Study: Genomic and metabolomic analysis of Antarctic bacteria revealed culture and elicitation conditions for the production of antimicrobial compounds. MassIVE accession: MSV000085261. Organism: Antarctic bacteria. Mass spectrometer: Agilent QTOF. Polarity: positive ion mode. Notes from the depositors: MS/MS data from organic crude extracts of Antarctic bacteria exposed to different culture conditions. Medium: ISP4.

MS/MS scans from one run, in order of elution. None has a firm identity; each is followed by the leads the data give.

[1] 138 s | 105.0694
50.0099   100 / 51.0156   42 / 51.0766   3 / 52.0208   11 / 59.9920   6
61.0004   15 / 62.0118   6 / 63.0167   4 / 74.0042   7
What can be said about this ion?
Composition C8H9+; not identified further. Some main peaks are unassigned, so the spectrum may be mixed.

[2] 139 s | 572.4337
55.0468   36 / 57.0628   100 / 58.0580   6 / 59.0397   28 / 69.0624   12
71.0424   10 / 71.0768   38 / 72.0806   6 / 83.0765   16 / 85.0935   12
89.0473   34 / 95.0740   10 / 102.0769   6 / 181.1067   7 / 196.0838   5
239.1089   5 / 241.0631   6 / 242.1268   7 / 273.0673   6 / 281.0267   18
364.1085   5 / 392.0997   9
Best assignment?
Composition C28H62NO10+; not identified further. A better scan would help confirm this. Some main peaks are unassigned, so the spectrum may be mixed.

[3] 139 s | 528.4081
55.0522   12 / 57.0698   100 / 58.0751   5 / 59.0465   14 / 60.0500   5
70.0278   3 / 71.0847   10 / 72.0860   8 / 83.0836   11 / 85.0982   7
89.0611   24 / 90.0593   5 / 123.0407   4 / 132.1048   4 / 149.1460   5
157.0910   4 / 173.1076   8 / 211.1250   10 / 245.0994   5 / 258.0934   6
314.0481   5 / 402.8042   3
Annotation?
Tentatively CCCCCCCCCCOCCOCCOCCOCCOCCOCCOCCOCCO or a related isomer (C26H54O9, [M+NH4]+). A better scan would help confirm this.
Possible structures for C26H54O9 [M+NH4]+ (probability): 0.65 CCCCCCCCCCOCCOCCOCCOCCOCCOCCOCCOCCO; 0.35 other

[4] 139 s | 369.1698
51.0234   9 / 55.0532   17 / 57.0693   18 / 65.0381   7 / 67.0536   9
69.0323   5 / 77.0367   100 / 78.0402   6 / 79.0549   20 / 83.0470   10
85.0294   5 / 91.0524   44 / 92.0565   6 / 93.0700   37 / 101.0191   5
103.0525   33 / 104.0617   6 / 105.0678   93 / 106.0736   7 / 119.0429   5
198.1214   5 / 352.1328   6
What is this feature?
Likely formula C22H24O5 ([M+H]+, ion C22H25O5+).

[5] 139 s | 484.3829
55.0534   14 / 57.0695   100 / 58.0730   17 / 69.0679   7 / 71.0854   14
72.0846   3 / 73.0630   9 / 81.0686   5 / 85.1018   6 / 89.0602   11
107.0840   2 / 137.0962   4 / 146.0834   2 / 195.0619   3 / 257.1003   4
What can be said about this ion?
Likely formula C24H50O8 ([M+NH4]+, ion C24H54NO8+). Class: Organooxygen compounds.
Possible structures for C24H50O8 [M+NH4]+ (probability): 0.50 CCCCCCCCCCOCCOCCOCCOCCOCCOCCOCCO; 0.05 CC(C)CCCCCCCOCCOCCOCCOCCOCCOCCOCCO; 0.04 CCCCCCCCOCCOCCOCCOCCOCCOCCOCCOCC; 0.41 other

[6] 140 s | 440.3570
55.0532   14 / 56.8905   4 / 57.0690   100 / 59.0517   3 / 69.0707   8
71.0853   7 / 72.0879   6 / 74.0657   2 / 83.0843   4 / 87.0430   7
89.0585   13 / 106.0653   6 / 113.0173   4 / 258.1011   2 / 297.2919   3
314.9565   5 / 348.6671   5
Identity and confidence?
Likely formula C22H46O7 ([M+NH4]+, ion C22H50NO7+). Class: Organooxygen compounds.
Possible structures for C22H46O7 [M+NH4]+ (probability): 0.50 CCCCCCCCCCOCCOCCOCCOCCOCCOCCO; 0.50 other

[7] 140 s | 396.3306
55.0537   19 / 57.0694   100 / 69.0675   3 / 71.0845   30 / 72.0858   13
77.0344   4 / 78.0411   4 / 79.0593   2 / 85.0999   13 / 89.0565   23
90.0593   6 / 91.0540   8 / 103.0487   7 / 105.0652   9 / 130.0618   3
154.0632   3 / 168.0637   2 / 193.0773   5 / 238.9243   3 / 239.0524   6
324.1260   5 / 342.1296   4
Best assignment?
Likely formula C20H42O6 ([M+NH4]+, ion C20H46NO6+). Class: Organooxygen compounds. A better scan would help confirm this.

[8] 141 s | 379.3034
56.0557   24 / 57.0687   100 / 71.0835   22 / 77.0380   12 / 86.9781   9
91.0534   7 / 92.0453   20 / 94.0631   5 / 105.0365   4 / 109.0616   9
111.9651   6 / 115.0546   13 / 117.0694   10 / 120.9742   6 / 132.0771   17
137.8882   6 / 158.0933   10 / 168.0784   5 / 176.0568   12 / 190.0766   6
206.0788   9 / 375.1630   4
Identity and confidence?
Likely formula C20H42O6 ([M+H]+, ion C20H43O6+). Class: Organooxygen compounds. A better scan would help confirm this.
Possible structures for C20H42O6 [M+H]+ (probability): 0.33 2-[2-[2-[2-(2-decoxyethoxy)ethoxy]ethoxy]ethoxy]ethanol, CCCCCCCCCCOCCOCCOCCOCCOCCO; 0.04 CCCCCCC(C)CCOCCOCCOCCOCCOCCO; 0.63 other

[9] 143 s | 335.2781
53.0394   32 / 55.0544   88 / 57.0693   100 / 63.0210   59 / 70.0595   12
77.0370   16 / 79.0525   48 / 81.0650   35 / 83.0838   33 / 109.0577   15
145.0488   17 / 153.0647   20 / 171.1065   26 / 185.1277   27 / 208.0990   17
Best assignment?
Likely formula C18H38O5 ([M+H]+, ion C18H39O5+). Class: Organooxygen compounds. A better scan would help confirm this.
Possible structures for C18H38O5 [M+H]+ (probability): 0.42 2-[2-[2-(2-decoxyethoxy)ethoxy]ethoxy]ethanol, CCCCCCCCCCOCCOCCOCCOCCO; 0.05 2-[2-[2-[2-(3-methylnonoxy)ethoxy]ethoxy]ethoxy]ethanol, CCCCCCC(C)CCOCCOCCOCCOCCO; 0.53 other

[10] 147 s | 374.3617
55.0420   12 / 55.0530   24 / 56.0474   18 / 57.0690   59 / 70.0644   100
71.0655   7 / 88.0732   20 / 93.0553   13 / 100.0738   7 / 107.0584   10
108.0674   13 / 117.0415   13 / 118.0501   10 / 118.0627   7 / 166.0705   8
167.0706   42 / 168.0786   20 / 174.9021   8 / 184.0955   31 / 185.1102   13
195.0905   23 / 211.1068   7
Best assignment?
Tentative composition C22H48NO3+. This ion alone may not settle the call.

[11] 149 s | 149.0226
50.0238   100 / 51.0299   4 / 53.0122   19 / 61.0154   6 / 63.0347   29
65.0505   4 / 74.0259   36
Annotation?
Tentative composition C8H5O3+. Some main peaks are unassigned, so the spectrum may be mixed.

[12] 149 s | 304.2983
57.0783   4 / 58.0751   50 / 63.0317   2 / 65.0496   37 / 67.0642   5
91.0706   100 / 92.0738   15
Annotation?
Composition C21H38N+; not identified further. Some main peaks are unassigned, so the spectrum may be mixed.

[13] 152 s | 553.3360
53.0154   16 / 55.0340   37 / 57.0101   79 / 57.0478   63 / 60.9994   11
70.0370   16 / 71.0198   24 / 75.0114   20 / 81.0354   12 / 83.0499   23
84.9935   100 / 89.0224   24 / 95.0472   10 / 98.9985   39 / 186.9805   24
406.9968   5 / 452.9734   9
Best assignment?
Tentative composition C28H50NaO9+. This ion alone may not settle the call. Some main peaks are unassigned, so the spectrum may be mixed.

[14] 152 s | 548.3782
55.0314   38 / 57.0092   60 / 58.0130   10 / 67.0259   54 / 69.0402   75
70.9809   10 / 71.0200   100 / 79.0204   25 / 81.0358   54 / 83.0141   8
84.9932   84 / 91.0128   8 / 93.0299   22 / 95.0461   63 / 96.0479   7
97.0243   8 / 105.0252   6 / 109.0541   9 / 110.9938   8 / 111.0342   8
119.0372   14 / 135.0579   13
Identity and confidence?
Tentative composition C28H54NO9+. A better scan would help confirm this. Some main peaks are unassigned, so the spectrum may be mixed.

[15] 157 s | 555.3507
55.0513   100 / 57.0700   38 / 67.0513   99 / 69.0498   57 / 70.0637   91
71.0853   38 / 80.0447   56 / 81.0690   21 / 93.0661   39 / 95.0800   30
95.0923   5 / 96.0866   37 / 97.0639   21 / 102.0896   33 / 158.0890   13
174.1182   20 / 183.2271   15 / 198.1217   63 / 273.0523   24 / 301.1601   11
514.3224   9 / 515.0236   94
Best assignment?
Fragments with one fitting formula: 71.0853 C5H11+, 70.0637 C4H8N+, 57.0700 C4H9+. Often a marker: 70.0637 (proline immonium); isomers are possible. No formula scored well. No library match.
